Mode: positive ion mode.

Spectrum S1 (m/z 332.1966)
strong (>30%): 160.076 [C10H10NO+] 202.087 [C12H12NO2+] 219.113 [C12H15N2O2+]
medium (5-30%): 86.097 [C5H12N+] 132.081 [C9H10N+] 141.102 [C7H13N2O+] 159.092 [C10H11N2+] 332.196 [C18H26N3O3+ (precursor)]
weak (<5%): 81.070 147.044 [C9H7O2+] 148.048 170.060
What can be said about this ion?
[M+H]+ of C18H25N3O3; a weak lead is COC(=O)C(Cc1c[nH]c2ccccc12)NC(=O)C(N)CC(C)C or something close to it. Confidence 0.61. Retention 511 s.
Candidates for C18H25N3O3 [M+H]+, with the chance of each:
  COC(=O)C(Cc1c[nH]c2ccccc12)NC(=O)C(N)CC(C)C (0.61)
  CCC(C)C(N)C(=O)NC(Cc1c[nH]c2ccccc12)C(=O)OC (0.18)
  none of these (0.21)

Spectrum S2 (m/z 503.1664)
strong (>30%): 191.034 [C10H7O4+] 219.029 [C11H7O5+] 236.056 [C11H10NO5+]
medium (5-30%): 147.044 [C9H7O2+] 195.029 [C9H7O5+] 311.091 [C18H15O5+] 339.087 [C19H15O6+] 356.114 [C19H18NO6+]
weak (<5%): 109.028 163.039 [C9H7O3+] 177.018 209.045 237.039
Annotation?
C24H27N2O10+; most likely C24H26N2O10 as [M+H]+. No structure assigned. This scan alone may not settle the call. Confidence 0.83. Retention 530 s.

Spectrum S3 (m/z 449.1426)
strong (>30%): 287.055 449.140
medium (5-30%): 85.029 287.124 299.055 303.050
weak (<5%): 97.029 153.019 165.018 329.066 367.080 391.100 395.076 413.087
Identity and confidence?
Tentative composition C20H26NaO10+. The call may need more than this one scan. Retention 523 s.

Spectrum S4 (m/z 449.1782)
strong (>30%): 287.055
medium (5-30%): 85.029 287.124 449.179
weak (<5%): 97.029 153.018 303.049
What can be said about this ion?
C21H30NaO9+; most likely C21H30O9 as [M+Na]+. No structure assigned. Retention 520 s.

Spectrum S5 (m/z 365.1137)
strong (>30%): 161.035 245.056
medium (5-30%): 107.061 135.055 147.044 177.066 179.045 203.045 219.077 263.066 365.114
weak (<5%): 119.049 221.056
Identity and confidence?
Ranked ion formulas (unconfirmed): C20H17N2O5+ (98% of fragment height). The first would be C20H16N2O5 as [M+H]+. Under C20H17N2O5+: peaks explained: 263.066 C12H11N2O5+, 245.056 C12H9N2O4+, 219.077 C11H11N2O3+, 203.045 C10H7N2O3+, 179.045 C8H7N2O3+, 177.066 C9H9N2O2+, 161.035 C8H5N2O2+, 147.044 C9H7O2+, 135.055 C7H7N2O+, 119.049 C8H7O+, 107.061 C6H7N2+. Retention 511 s.

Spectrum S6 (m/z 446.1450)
strong (>30%): 191.034 [C10H7O4+] 237.040 [C11H9O6+]
medium (5-30%): 163.039 [C9H7O3+] 195.029 [C9H7O5+] 209.045 [C10H9O5+] 219.029 [C11H7O5+] 311.091 [C18H15O5+] 357.098 [C19H17O7+ (loss of C3H7NO2)]
weak (<5%): 139.112 147.044 162.022 177.018 179.049 339.087 [C19H15O6+]
What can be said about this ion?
Tentative composition C22H24NO9+. Confidence 0.76. Retention 525 s.

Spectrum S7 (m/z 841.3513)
strong (>30%): 138.091 [C8H12NO+] 163.039 [C9H7O3+] 166.087 [C9H12NO2+] 204.066 [C11H10NO3+] 297.123 [C17H17N2O3+] 315.134 [C17H19N2O4+] 325.119 [C18H17N2O4+] 337.119 [C19H17N2O4+] 490.198 [C27H28N3O6+] 652.251 [C33H38N3O11+]
medium (5-30%): 299.139 [C17H19N2O3+] 464.222 [C31H30NO3+] 522.223 [C28H32N3O7+] 647.274
Identity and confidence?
[M+H]+ of C41H52N4O15; a weak lead is COC(=O)C1C(=O)c2c([nH]c(Cc3[nH]c(C=O)c(C)c3CCOC3OC(CO)C(O)C(O)C3O)c2C)C1c1[nH]c(CC2NC(=O)C(C(O)CO)=C2C)c(C)c1CCC(=O)O or something close to it. Likely class: Tetrapyrroles and derivatives. Confidence 0.56. Retention 517 s.
Candidates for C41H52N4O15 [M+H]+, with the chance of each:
  COC(=O)C1C(=O)c2c([nH]c(Cc3[nH]c(C=O)c(C)c3CCOC3OC(CO)C(O)C(O)C3O)c2C)C1c1[nH]c(CC2NC(=O)C(C(O)CO)=C2C)c(C)c1CCC(=O)O (0.56)
  COC(=O)C1C(=O)c2c([nH]c(Cc3[nH]c(C=O)c(C)c3CCO)c2C)C1c1[nH]c(CC2NC(=O)C(C(O)CO)=C2C)c(C)c1CCC(=O)OC1OC(CO)C(O)C(O)C1O (in silico) (0.03)
  none of these (0.41)

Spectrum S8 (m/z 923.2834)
strong (>30%): 303.050 [C15H11O7+]
medium (5-30%): 97.029 [C5H5O2+] 135.081 [C9H11O+] 163.076 [C10H11O2+] 181.086 [C10H13O3+]
weak (<5%): 85.029 107.086 [C8H11+] 203.107 231.102 [C14H15O3+] 259.096 277.107
Annotation?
Tentative composition C42H51O23+. Confidence 0.66. Retention 535 s.

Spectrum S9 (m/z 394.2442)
strong (>30%): 120.081 153.018 [C7H5O4+]
medium (5-30%): 85.065 [C5H9O+] 86.097 123.117 [C9H15+] 133.102 [C10H13+] 151.112 [C10H15O+] 169.123 [C10H17O2+] 180.102 [C10H14NO2+] 187.133 [C10H19O3+] 187.145 201.123 235.109 273.076
Identity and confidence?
Tentative composition C18H36NO8+. This scan alone may not settle the call. Confidence 0.87. Retention 507 s.

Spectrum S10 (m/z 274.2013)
strong (>30%): 121.065 [C8H9O+] 153.019 154.022 162.136 211.133 [C12H19O3+ (loss of C2H9NO)]
medium (5-30%): 81.070 [C6H9+] 86.097 93.070 [C7H9+] 147.045 148.047 161.133 [C12H17+] 171.029 214.168 256.214
What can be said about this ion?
Tentative composition C14H28NO4+. Confidence 0.53. Retention 522 s.

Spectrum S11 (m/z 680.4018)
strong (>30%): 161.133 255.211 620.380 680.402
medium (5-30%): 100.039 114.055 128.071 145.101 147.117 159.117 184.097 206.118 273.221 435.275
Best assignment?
Mass differences fit C2H4O2 to 620.380. Ranked ion formulas (unconfirmed): C36H58NO11+ (100% of fragment height). Under C36H58NO11+: main product ions: 620.380 C34H54NO9+, 435.275 C25H39O6+, 273.221 C19H29O+, 255.211 C19H27+, 206.118 C12H16NO2+, 184.097 C9H14NO3+, 161.133 C12H17+, 159.117 C12H15+, 147.117 C11H15+, 145.101 C11H13+, 128.071 C6H10NO2+, 114.055 C5H8NO2+, 100.039 C4H6NO2+. Retention 529 s.

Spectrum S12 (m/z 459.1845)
strong (>30%): 415.194 [C18H32NaO9+ (loss of CO2)] 459.183 [C19H32NaO11+ (precursor)]
medium (5-30%): 211.131 [C10H20NaO3+] 245.063 [C8H14NaO7+] 289.053 [C9H14NaO9+] 373.184 [C16H30NaO8+ (loss of C3H2O3)]
weak (<5%): 185.045 193.120 203.053 [C6H12NaO6+] 227.053 253.141 355.173 397.184 [C18H30NaO8+ (loss of CH2O3)] 441.173 [C19H30NaO10+ (loss of H2O)]
Identity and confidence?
C19H32NaO11+; most likely C19H32O11 as [M+Na]+. No structure assigned. Confidence 0.86. Retention 523 s.

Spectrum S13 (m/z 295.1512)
strong (>30%): 73.029 [C3H5O2+] 295.151 [C14H24NaO5+ (precursor)]
medium (5-30%): 85.029 [C4H5O2+] 97.029 [C5H5O2+] 115.039 [C5H7O3+]
weak (<5%): 71.013 [C3H3O2+] 81.034 87.044 [C4H7O2+] 91.039 109.029 127.039 [C6H7O3+] 133.050 [C5H9O4+] 145.050 [C6H9O4+] 163.039
What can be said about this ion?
Tentative composition C14H24NaO5+. Another ion of the same compound would help confirm this. Confidence 0.55. Retention 505 s.

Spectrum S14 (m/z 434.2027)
strong (>30%): 73.029 [C3H5O2+] 85.029 [C4H5O2+] 97.029 [C5H5O2+] 115.039 [C5H7O3+] 127.039 [C6H7O3+] 133.050 [C5H9O4+] 145.050 [C6H9O4+] 416.352
medium (5-30%): 105.070 [C8H9+] 161.133 [C12H17+] 163.060 [C6H11O5+] 259.081 [C11H15O7+] 303.049 415.341
What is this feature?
C19H32NO10+; most likely C19H28O10 as [M+NH4]+. No structure assigned. Likely class: Organooxygen compounds. Confidence 1.00. Retention 500 s.
Candidates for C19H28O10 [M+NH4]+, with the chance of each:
  Phenylethyl primeveroside, OC1COC(OCC2OC(OCCc3ccccc3)C(O)C(O)C2O)C(O)C1O (0.14)
  none of these (0.86)

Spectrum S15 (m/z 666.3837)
strong (>30%): 100.039 [C4H6NO2+] 161.133 [C12H17+] 255.211 [C19H27+] 606.365 [C33H52NO9+ (loss of C2H4O2)] 666.386 [C35H56NO11+ (precursor)]
medium (5-30%): 85.029 [C4H5O2+] 114.055 [C5H8NO2+] 145.101 [C11H13+] 147.117 [C11H15+] 159.117 [C12H15+] 179.071 [C10H11O3+] 192.102 [C11H14NO2+] 273.221 [C19H29O+] 435.275 [C25H39O6+]
What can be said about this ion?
Tentative composition C35H56NO11+. Confidence 0.59. Retention 514 s.

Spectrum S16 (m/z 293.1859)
strong (>30%): 86.097 [C5H12N+] 120.081 [C8H10N+] 180.102 [C10H14NO2+]
medium (5-30%): 146.118 [C7H16NO2+]
weak (<5%): 81.070 95.086 103.054 121.065 163.076 233.166 293.184 [C16H25N2O3+ (precursor)]
Identity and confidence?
[M+H]+ of C16H24N2O3; a weak lead is COC(=O)C(Cc1ccccc1)NC(=O)C(N)CC(C)C or something close to it. Likely class: Carboxylic acids and derivatives. Confidence 0.70. Retention 505 s.
Candidates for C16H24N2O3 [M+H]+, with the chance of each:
  COC(=O)C(Cc1ccccc1)NC(=O)C(N)CC(C)C (0.70)
  none of these (0.30)

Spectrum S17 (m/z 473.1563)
strong (>30%): 130.050 [C5H8NO3+] 147.077 [C5H11N2O3+] 207.029 [C10H7O5+] 225.040 [C10H9O6+]
medium (5-30%): 84.045 [C4H6NO+] 85.029 [C4H5O2+] 97.029 [C5H5O2+] 123.117 [C9H15+] 137.023 [C7H5O3+] 179.034 [C9H7O4+] 205.013 207.138 [C13H19O2+] 225.149 327.086 [C18H15O6+]
What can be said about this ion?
Tentative composition C23H25N2O9+. Confidence 0.59. Retention 534 s.

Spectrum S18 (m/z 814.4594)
strong (>30%): 85.029 [C4H5O2+] 161.133 [C12H17+] 255.211 [C19H27+] 754.439 [C39H64NO13+ (loss of C2H4O2)] 814.460 [C41H68NO15+ (precursor)]
medium (5-30%): 70.065 [C4H8N+] 91.039 [C3H7O3+] 97.029 [C5H5O2+] 100.076 [C5H10NO+] 105.070 [C8H9+] 121.065 [C8H9O+] 147.117 [C11H15+] 574.374 [C33H52NO7+] 592.386 [C33H54NO8+]
Identity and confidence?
C41H68NO15+; most likely C41H67NO15 as [M+H]+. No structure assigned. Likely class: Steroids and steroid derivatives. Confidence 0.75. Retention 502 s.

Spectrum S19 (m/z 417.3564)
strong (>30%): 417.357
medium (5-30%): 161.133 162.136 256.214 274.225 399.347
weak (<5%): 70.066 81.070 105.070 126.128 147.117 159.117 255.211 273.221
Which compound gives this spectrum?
Tentatively Tomatidine, CC1CCC2(NC1)OC1CC3C4CCC5CC(O)CCC5(C)C4CCC3(C)C1C2C (C27H45NO2, [M+H]+). What was isolated is the M+1 isotope of that ion. Confidence 0.53. Retention 512 s.

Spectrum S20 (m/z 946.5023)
strong (>30%): 73.029 [C3H5O2+] 85.029 [C4H5O2+] 97.029 [C5H5O2+] 115.039 [C5H7O3+] 121.065 [C8H9O+] 147.117 [C11H15+] 161.133 [C12H17+] 255.211 [C19H27+] 886.482 [C44H72NO17+ (loss of C2H4O2)] 946.502 [C46H76NO19+ (precursor)]
medium (5-30%): 70.066 [C4H8N+] 100.076 [C5H10NO+] 105.070 [C8H9+] 119.086 [C9H11+]
What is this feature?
C46H76NO19+; most likely C46H75NO19 as [M+H]+. No structure assigned. Likely class: Steroids and steroid derivatives. Confidence 0.78. Retention 502 s.

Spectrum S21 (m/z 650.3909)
strong (>30%): 590.370 [C33H52NO8+ (loss of C2H4O2)] 650.391 [C35H56NO10+ (precursor)]
medium (5-30%): 70.066 [C4H8N+] 85.029 [C4H5O2+] 97.029 [C5H5O2+] 121.065 [C8H9O+] 147.117 [C11H15+] 157.102 [C12H13+] 159.117 [C12H15+] 161.133 [C12H17+] 253.195 [C19H25+] 255.211 [C19H27+] 572.359 [C33H50NO7+ (loss of C2H6O3)] 632.380 [C35H54NO9+ (loss of H2O)]
Which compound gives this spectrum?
C35H56NO10+; most likely C35H55NO10 as [M+H]+. No structure assigned. Confidence 0.74. Retention 498 s.

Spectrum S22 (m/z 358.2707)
strong (>30%): 86.097 [C5H12N+] 199.181 [C11H23N2O+]
medium (5-30%): 191.034 192.038 227.176 [C12H23N2O2+]
weak (<5%): 103.039 237.042 238.043 245.186
Annotation?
C18H36N3O4+; most likely C18H35N3O4 as [M+H]+. No structure assigned. Confidence 0.96. Retention 499 s.
Candidates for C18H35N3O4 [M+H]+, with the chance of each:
  Leu-leu-leu, CC(C)CC(N)C(=O)NC(CC(C)C)C(=O)NC(CC(C)C)C(=O)O (0.15)
  Ile-Ile-Ile, CCC(C)C(N)C(=O)NC(C(=O)NC(C(=O)O)C(C)CC)C(C)CC (0.04)
  none of these (0.81)

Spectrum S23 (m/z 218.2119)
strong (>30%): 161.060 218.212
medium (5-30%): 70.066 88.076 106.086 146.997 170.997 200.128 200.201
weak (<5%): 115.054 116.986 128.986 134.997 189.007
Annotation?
Composition C12H28NO2+; not identified further. This scan alone may not settle the call. Retention 510 s.

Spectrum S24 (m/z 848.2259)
strong (>30%): 97.029 [C5H5O2+] 303.050 [C15H11O7+]
medium (5-30%): 85.029 [C4H5O2+] 106.029 [C6H4NO+] 124.039 [C6H6NO2+] 220.061 [C11H10NO4+] 238.071 [C11H12NO5+] 400.125 [C17H22NO10+]
weak (<5%): 71.050 [C4H7O+] 384.131
What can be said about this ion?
Tentative composition C38H42NO21+. Confidence 0.83. Retention 507 s.

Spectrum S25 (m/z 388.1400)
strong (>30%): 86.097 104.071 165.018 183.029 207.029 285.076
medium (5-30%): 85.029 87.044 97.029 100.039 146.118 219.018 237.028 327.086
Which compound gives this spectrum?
Low-mass fragments fit 146.118 C7H16NO2+, 104.071 C4H10NO2+, 100.039 C4H6NO2+, 97.029 C5H5O2+, 87.044 C4H7O2+, 86.097 C5H12N+, 85.029 C4H5O2+. Retention 503 s.

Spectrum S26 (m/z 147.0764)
strong (>30%): 84.045 [C4H6NO+ (loss of CH5NO2)] 130.050 [C5H8NO3+ (loss of NH3)]
medium (5-30%): 91.054 105.070 119.049 119.086 123.965
weak (<5%): 101.071 [C4H9N2O+ (loss of CH2O2)] 102.055 145.101 147.078 [C5H11N2O3+ (precursor)]
What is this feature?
Likely Glutamine, NC(=O)CCC(N)C(=O)O or a close isomer (C5H10N2O3, [M+H]+). Likely class: Carboxylic acids and derivatives. Confidence 0.73. Retention 531 s.
Candidates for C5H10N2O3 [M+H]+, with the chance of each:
  Glutamine, NC(=O)CCC(N)C(=O)O (0.45)
  none of these (0.55)

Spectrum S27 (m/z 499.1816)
strong (>30%): 289.107 [C16H17O5+] 301.107 [C17H17O5+] 331.118 [C18H19O6+] 343.118 355.118 [C20H19O6+] 367.138 [C18H23O8+] 385.129 [C21H21O7+] 403.139 [C21H23O8+ (loss of C2H8O4)] 421.150 [C21H25O9+ (loss of C2H6O3)] 433.150 [C22H25O9+ (loss of CH6O3)] 499.176 [C23H31O12+ (precursor)]
medium (5-30%): 313.106 397.129 [C22H21O7+] 415.140 [C22H23O8+ (loss of CH8O4)]
Which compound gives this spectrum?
Composition C23H31O12+; not identified further. Confidence 0.98. Retention 517 s.

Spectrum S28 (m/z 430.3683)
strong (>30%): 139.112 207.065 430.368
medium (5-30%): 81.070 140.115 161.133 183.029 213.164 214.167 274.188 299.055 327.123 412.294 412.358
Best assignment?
Composition C28H48NO2+; not identified further. This scan alone may not settle the call. Retention 523 s.

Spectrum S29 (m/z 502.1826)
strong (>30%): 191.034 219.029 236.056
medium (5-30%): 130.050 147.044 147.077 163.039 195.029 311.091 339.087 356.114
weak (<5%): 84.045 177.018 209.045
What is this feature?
Low-mass fragments fit 147.077 C5H11N2O3+, 130.050 C5H8NO3+. Ranked ion formulas (unconfirmed): C24H28N3O9+ (100% of fragment height). Retention 506 s.

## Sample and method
Organism listed for the study: Solanum lycopersicum
MS platform: Q Exactive
This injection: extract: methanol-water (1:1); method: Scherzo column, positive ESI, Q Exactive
Title: Tomato Endophyte Positive Mode
